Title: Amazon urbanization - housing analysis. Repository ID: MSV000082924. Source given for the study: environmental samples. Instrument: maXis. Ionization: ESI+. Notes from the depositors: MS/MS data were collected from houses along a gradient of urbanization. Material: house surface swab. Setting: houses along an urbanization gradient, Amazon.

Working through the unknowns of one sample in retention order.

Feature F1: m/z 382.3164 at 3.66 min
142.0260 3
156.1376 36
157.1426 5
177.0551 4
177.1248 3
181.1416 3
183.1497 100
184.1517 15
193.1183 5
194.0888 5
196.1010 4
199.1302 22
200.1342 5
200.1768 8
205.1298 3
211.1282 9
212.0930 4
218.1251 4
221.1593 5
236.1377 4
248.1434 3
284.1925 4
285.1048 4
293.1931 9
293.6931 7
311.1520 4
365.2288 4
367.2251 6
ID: Tentative composition C20H40N5O2+. Another ion of the same compound would help confirm this. Estimated probability 0.74.
Annotated peaks: 183.1497 C10H19N2O+; 156.1376 C9H18NO+

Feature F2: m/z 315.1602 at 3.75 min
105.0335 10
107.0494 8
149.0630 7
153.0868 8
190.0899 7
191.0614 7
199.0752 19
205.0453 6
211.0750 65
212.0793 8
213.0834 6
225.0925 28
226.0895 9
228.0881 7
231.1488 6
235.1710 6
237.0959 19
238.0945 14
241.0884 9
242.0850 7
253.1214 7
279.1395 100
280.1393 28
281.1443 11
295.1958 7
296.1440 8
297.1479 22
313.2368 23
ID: Tentatively Oc1ccc2cc1Oc1ccc(cc1)CCC(O)CC(O)CC2 or a related isomer (C19H22O4, [M+H]+). Estimated probability 0.50.
Annotated peaks: 297.1479 C19H21O3+ (H2O lost); 279.1395 C19H19O2+ (2 H2O lost); 253.1214 C17H17O2+ (C2H6O2 lost); 225.0925 C15H13O2+ (C4H10O2 lost); 211.0750 C14H11O2+; 199.0752 C13H11O2+; 107.0494 C7H7O+; 105.0335 C7H5O+
Possible structures for C19H22O4 [M+H]+ (probability): 16% Oc1ccc2cc1Oc1ccc(cc1)CCC(O)CC(O)CC2; 4% Oc1ccc2cc1Oc1ccc(cc1)CCCCC(O)C(O)C2 (in silico); 4% Oc1ccc2cc1Oc1ccc(cc1)C(O)CCCC(O)CC2; 3% Oc1ccc2cc1Oc1ccc(cc1)C(O)CC(O)CCCC2; 73% not listed

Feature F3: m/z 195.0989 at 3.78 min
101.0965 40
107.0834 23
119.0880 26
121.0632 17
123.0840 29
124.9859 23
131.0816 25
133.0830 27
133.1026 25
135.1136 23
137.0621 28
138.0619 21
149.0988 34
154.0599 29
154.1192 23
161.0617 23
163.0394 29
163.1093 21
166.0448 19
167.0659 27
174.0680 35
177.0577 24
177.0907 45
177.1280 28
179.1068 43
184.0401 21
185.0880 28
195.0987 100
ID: Composition C9H16NaO3+; not identified further. Another ion of the same compound would help confirm this. Some main peaks are unassigned, so the spectrum may be mixed.

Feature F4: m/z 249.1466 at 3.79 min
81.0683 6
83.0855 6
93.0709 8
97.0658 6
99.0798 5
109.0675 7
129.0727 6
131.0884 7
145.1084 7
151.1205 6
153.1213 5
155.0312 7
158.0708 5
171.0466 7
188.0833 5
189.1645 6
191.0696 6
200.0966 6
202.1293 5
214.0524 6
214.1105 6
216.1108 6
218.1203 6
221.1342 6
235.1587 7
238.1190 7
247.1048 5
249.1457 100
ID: Tentative composition C13H22NaO3+. Another ion of the same compound would help confirm this.

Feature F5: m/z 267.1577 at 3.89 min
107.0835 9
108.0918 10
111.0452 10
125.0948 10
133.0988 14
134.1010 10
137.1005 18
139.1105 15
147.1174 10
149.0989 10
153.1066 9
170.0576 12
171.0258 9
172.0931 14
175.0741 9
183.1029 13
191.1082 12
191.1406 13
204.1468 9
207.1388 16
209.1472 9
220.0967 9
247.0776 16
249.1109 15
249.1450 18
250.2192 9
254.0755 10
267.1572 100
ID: Tentative composition C15H23O4+. This scan alone may not settle the call.

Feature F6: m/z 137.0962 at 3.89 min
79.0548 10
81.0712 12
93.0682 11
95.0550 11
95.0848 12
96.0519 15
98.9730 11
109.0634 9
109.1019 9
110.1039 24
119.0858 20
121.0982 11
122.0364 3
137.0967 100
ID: Composition C9H13O+; not identified further.

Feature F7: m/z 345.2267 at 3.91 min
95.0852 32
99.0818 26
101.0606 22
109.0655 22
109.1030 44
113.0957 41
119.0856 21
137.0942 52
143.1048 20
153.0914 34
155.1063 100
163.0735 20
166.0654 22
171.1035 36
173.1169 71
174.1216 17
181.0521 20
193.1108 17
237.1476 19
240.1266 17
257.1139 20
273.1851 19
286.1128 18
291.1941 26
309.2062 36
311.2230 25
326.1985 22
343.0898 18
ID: Tentative composition C18H33O6+. This scan alone may not settle the call.

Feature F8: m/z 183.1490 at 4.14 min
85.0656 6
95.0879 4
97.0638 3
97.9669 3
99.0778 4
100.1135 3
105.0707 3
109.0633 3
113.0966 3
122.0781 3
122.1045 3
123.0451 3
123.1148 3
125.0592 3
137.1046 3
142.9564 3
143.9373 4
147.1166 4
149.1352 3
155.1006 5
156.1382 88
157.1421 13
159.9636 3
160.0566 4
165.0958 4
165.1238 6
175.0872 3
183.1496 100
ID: Tentative composition C10H19N2O+. This scan alone may not settle the call. Estimated probability 0.72.
Annotated peaks: 183.1496 C10H19N2O+ (precursor); 156.1382 C9H18NO+ (HCN lost); 85.0656 C5H9O+ (C5H10N2 lost)

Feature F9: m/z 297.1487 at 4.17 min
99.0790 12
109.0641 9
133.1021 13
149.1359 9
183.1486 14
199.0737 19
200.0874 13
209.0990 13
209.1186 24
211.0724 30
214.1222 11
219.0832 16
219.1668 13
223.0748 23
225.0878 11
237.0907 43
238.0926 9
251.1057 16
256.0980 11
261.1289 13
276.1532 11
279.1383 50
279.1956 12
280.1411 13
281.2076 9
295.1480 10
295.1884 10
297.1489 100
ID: Tentative composition C19H21O3+.

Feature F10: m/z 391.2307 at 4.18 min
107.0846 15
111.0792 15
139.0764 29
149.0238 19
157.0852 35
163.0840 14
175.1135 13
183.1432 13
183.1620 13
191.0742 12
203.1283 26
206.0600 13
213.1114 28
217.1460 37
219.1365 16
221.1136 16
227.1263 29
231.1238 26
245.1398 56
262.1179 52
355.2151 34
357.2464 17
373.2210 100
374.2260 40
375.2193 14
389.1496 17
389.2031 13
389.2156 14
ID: Tentative composition C19H35O8+. This scan alone may not settle the call.

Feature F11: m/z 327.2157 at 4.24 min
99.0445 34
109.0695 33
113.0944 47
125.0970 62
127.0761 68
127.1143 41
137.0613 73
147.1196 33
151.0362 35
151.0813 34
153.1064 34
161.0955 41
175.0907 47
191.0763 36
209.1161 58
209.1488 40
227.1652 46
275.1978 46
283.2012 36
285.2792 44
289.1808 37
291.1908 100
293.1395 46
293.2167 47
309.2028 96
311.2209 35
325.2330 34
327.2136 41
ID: Tentative composition C18H31O5+. This scan alone may not settle the call. Some main peaks are unassigned, so the spectrum may be mixed.

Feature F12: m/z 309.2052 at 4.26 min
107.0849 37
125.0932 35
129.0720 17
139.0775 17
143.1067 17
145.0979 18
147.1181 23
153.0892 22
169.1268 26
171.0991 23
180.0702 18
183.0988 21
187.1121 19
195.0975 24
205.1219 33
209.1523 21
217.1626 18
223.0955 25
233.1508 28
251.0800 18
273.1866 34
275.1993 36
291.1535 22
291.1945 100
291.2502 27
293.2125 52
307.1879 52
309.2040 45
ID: Tentative composition C18H29O4+.

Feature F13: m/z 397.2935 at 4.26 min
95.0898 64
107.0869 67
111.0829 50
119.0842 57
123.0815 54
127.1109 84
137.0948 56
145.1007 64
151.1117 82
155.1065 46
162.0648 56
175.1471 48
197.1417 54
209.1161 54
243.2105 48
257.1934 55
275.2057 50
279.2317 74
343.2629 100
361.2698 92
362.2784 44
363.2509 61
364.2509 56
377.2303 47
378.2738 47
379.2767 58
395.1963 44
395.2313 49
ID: Tentative composition C23H41O5+.

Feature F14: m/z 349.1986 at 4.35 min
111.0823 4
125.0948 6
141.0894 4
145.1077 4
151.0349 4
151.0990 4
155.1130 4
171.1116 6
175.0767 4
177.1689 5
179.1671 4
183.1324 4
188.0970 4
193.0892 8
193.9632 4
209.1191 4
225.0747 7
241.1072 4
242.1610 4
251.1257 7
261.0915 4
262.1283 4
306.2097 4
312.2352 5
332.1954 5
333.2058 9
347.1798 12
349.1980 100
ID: Tentative composition C18H30NaO5+. Another ion of the same compound would help confirm this.

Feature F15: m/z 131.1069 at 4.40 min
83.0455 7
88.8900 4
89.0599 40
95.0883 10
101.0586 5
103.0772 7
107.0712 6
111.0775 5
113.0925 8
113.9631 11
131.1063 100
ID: Ion C7H15O2+, likely [M+H]+ of C7H14O2; structure open.

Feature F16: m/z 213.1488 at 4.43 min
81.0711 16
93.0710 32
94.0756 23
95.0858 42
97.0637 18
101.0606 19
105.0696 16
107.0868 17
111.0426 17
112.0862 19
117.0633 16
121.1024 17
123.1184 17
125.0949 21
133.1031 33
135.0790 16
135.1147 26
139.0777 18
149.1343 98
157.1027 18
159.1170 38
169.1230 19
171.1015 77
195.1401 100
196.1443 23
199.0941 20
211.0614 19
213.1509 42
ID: Composition C12H21O3+; not identified further.

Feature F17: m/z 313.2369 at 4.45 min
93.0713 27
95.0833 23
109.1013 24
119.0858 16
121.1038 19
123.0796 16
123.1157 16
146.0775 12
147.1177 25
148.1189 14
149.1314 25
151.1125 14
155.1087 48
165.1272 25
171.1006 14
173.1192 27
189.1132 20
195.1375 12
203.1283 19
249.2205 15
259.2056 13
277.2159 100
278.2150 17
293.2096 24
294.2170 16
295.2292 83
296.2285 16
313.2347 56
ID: Tentative composition C18H33O4+.

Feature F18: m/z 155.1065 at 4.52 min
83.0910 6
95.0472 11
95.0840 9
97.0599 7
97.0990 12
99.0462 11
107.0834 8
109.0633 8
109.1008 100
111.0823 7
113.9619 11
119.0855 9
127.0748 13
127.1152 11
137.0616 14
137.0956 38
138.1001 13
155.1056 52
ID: Tentative composition C7H16NaO2+.

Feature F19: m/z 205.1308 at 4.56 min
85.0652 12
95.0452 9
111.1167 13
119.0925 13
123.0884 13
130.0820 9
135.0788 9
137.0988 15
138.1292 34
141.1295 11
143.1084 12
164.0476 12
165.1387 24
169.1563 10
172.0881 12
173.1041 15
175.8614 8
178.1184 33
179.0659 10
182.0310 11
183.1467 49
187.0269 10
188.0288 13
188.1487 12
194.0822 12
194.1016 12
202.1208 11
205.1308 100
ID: Tentative composition C10H18N2NaO+. Another ion of the same compound would help confirm this.
